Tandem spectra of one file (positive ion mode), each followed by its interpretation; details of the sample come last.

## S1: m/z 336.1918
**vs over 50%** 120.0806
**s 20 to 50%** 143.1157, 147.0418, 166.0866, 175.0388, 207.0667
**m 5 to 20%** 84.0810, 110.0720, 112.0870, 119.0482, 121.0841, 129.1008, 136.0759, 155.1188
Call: Tentative composition C17H26N3O4+. This scan alone may not settle the call. Observed at 3.2 min.
Structure candidates for C17H25N3O4 [M+H]+, most likely first: Gly-Leu-Phe, CC(C)CC(NC(=O)CN)C(=O)NC(Cc1ccccc1)C(=O)O: 20%; Leu-Gly-Phe, CC(C)CC(N)C(=O)NCC(=O)NC(Cc1ccccc1)C(=O)O: 4%; other: 76%

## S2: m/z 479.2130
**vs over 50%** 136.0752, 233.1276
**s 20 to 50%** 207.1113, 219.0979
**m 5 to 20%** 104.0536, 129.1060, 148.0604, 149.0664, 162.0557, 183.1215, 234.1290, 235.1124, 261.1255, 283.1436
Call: Peaks explained: 233.1276 C13H17N2O2+, 207.1113 C11H15N2O2+, 136.0752 C8H10NO+. Tentative composition C22H31N4O8+. Observed at 2.2 min.

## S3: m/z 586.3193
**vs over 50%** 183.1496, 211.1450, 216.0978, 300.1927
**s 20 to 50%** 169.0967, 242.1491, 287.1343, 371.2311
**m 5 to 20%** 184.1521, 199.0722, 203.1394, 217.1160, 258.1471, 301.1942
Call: Peaks explained: 371.2311 C22H31N2O3+, 211.1450 C11H19N2O2+, 183.1496 C10H19N2O+, 169.0967 C8H13N2O2+. Ion C25H44N7O9+, likely [M+H]+ of C25H43N7O9; structure open. Observed at 2.7 min.

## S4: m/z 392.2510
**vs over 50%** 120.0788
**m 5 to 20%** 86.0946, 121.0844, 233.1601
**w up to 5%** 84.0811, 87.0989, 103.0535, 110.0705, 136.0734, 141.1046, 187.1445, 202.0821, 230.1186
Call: Tentatively Phe-Leu-Ile, CCC(C)C(NC(=O)C(CC(C)C)NC(=O)C(N)Cc1ccccc1)C(=O)O or a related isomer (C21H33N3O4, [M+H]+). Likely class: Polypeptides. Observed at 4.0 min.

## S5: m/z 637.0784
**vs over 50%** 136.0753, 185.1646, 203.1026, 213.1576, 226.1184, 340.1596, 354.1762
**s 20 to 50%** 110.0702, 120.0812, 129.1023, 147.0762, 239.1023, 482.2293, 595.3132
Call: By mass alone: 120.0812 C8H10N+. Often a marker: 120.0812 (phenylalanine immonium); isomers are possible. No formula scored well. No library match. Observed at 3.5 min.

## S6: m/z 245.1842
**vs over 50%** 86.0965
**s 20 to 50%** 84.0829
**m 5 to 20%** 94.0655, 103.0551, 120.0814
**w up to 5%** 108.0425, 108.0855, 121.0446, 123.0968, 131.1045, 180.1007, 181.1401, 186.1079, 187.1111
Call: By mass alone: 86.0965 C5H12N+. Often a marker: 86.0965 (leucine or isoleucine immonium); isomers are possible. Tentative formulas, best first: C12H25N2O3+ (score 0.18, explains 45%). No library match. Observed at 3.0 min.

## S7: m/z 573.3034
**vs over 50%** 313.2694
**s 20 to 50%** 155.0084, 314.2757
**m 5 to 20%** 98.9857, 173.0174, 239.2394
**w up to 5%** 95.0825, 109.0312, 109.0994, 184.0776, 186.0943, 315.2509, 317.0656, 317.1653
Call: Tentative composition C25H50O12P+. This scan alone may not settle the call. Much of the strong signal is not assigned to this ion. Observed at 6.4 min.

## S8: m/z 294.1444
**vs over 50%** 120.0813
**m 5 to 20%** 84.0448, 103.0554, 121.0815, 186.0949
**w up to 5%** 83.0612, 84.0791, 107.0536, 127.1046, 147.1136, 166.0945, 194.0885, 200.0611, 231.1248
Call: Ion C14H20N3O4+, likely [M+H]+ of C14H19N3O4; structure open. Likely class: Carboxylic acids and derivatives. This scan alone may not settle the call. Observed at 2.1 min.
Structure candidates for C14H19N3O4 [M+H]+, most likely first: Gln-Phe, NC(=O)CCC(N)C(=O)NC(Cc1ccccc1)C(=O)O: 36%; NC(=O)C(Cc1ccccc1)NC(=O)CCC(N)C(=O)O: 14%; other: 50%

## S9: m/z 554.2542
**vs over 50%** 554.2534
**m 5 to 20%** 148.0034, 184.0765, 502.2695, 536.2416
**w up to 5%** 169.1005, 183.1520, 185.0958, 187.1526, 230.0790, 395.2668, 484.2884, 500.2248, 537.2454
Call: Neutral losses: H2O to 536.2416, 3 H2O to 500.2248. By mass alone: 169.1005 C13H13+. No formula scored well. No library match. Observed at 4.6 min.

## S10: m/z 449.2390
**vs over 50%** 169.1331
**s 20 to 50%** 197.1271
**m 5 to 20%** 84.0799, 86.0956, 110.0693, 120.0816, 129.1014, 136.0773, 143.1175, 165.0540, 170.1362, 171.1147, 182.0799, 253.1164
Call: Fragment formulas: 253.1164 C12H17N2O4+, 197.1271 C10H17N2O2+, 182.0799 C9H12NO3+, 169.1331 C9H17N2O+, 143.1175 C7H15N2O+, 129.1014 C6H13N2O+. Ion C22H33N4O6+, likely [M+H]+ of C22H32N4O6; structure open. Observed at 2.9 min.

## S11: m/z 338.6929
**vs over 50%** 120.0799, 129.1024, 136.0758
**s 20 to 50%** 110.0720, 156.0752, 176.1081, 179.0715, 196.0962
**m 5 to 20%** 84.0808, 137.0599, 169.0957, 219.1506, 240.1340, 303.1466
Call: By mass alone: 84.0808 C5H10N+. No formula scored well. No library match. Observed at 2.8 min.

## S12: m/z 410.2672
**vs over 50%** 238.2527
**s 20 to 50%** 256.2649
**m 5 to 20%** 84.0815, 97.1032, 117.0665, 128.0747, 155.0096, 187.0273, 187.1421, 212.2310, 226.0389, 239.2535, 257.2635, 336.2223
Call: A weak lead: LPE O-14:1, C19H40NO6P, [M+H]+. This scan alone may not settle the call. Observed at 6.2 min.

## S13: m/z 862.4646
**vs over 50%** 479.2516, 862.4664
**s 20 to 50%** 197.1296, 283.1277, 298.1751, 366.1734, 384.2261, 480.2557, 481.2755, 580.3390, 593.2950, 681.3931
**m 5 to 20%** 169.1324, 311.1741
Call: No formula scored well. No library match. Observed at 3.5 min.

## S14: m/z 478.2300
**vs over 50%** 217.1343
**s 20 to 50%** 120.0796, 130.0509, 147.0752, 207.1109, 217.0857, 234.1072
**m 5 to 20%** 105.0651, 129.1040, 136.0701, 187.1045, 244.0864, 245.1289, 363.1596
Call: By mass alone: 147.0752 C5H11N2O3+, 105.0651 C3H9N2O2+. No formula scored well. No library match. Observed at 2.4 min.

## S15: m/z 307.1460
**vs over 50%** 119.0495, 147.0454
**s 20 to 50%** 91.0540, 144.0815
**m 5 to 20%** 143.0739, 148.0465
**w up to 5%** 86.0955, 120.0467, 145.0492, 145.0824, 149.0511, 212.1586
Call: Fragments: 144.0815 C10H10N+, 119.0495 C8H7O+, 91.0540 C7H7+. The ion is C19H19N2O2+. Likely class: Indoles and derivatives. Observed at 5.0 min.

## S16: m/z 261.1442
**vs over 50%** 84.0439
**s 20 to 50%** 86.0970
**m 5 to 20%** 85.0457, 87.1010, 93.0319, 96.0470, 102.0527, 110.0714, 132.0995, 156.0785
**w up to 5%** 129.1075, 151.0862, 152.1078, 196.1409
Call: Ion C11H21N2O5+, likely [M+H]+ of C11H20N2O5; structure open. This scan alone may not settle the call. Observed at 1.3 min.

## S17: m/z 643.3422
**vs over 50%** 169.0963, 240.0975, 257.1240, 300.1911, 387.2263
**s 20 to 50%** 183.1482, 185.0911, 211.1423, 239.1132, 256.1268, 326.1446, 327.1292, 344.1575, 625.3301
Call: Neutral losses: H2O to 625.3301. Tentative formulas, best first: C31H51N2O12+ (score 0.15, explains 96%). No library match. Observed at 3.0 min.

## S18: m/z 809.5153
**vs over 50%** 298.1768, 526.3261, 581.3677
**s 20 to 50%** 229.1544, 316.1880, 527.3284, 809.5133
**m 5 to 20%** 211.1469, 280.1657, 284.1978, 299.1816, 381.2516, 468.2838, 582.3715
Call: Fragment formulas: 280.1657 C14H22N3O3+, 229.1544 C11H21N2O3+, 211.1469 C16H19+. Tentative composition C39H69N8O10+. Observed at 4.5 min.

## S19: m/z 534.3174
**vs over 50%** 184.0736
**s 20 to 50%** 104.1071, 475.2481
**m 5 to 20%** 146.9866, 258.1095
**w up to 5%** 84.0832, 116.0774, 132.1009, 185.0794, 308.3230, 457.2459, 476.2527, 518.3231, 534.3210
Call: Fragment formulas: 475.2481 C23H40O8P+, 184.0736 C5H15NO4P+. Tentative composition C26H49NO8P+. Likely class: Glycerophospholipids. Observed at 5.5 min.

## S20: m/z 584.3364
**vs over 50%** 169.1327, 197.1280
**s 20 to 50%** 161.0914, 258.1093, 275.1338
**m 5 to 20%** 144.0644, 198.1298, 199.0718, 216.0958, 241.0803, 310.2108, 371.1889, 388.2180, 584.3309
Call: Ion C26H46N7O8+, likely [M+H]+ of C26H45N7O8; structure open. This scan alone may not settle the call. Observed at 3.0 min.

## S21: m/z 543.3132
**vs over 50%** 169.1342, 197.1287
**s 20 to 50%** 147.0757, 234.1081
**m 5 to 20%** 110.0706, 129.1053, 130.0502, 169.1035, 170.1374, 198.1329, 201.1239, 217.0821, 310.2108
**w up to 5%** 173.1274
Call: Tentative composition C24H43N6O8+. The call may need more than this one scan. Observed at 2.7 min.

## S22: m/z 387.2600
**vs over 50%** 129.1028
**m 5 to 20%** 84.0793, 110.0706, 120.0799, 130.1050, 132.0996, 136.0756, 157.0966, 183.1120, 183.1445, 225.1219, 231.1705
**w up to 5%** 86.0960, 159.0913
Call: Assigned ions: 231.1705 C11H23N2O3+, 157.0966 C7H13N2O2+, 129.1028 C6H13N2O+, 120.0799 C8H10N+. Tentative composition C18H35N4O5+. Observed at 3.4 min.

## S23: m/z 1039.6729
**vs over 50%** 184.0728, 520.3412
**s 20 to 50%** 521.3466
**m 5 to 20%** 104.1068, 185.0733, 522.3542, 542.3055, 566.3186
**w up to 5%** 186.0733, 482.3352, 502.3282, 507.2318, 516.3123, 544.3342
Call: Fragments: 184.0728 C5H15NO4P+, 104.1068 C5H14NO+. Tentative composition C52H101N2O14P2+. Observed at 6.4 min.

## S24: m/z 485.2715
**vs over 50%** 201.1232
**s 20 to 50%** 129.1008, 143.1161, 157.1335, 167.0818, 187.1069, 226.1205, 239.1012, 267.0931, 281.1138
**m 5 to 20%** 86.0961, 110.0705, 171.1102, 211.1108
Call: Tentative composition C21H37N6O7+. This ion alone may not settle the call. Observed at 2.6 min.

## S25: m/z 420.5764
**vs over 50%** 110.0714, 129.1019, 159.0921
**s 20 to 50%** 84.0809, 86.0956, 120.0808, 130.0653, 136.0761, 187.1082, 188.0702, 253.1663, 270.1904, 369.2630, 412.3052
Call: By mass alone: 136.0761 C8H10NO+, 120.0808 C8H10N+, 86.0956 C5H12N+. Often a marker: 136.0761 (tyrosine immonium), 120.0808 (phenylalanine immonium), 86.0956 (leucine or isoleucine immonium); isomers are possible. No formula scored well. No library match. Observed at 3.5 min.

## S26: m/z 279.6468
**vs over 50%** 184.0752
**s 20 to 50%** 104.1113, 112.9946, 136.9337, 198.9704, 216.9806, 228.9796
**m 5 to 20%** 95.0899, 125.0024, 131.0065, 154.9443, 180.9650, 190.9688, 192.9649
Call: No formula scored well. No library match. Observed at 6.5 min.

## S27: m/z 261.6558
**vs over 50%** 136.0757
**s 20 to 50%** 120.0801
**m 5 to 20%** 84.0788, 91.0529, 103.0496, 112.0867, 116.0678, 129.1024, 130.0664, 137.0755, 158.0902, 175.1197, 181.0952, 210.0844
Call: No formula scored well. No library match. Observed at 3.1 min.

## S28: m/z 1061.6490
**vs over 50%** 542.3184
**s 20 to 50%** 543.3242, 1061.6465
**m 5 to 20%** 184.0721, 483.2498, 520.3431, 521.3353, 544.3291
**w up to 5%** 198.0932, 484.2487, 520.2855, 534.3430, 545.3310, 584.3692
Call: Tentative composition C52H100N2NaO14P2+. This ion alone may not settle the call. Much of the strong signal is not assigned to this ion. Observed at 6.4 min.

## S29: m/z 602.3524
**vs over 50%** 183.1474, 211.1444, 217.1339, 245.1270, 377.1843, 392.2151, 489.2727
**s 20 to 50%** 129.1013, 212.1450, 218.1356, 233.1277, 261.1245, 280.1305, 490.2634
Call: Fragment formulas: 490.2634 C24H36N5O6+, 245.1270 C14H17N2O2+, 217.1339 C13H17N2O+, 211.1444 C11H19N2O2+. Tentative composition C31H48N5O7+. Observed at 3.9 min.

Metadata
Source: Mus musculus
Acquired on: maXis
Material: stomach
Treatment: vehicle gavage
Method: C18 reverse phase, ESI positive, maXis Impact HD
Health: healthy
Background: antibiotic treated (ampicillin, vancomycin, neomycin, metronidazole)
Extract: methanol-water (7:3)
Data set: Antibiotic Mice All Tissue
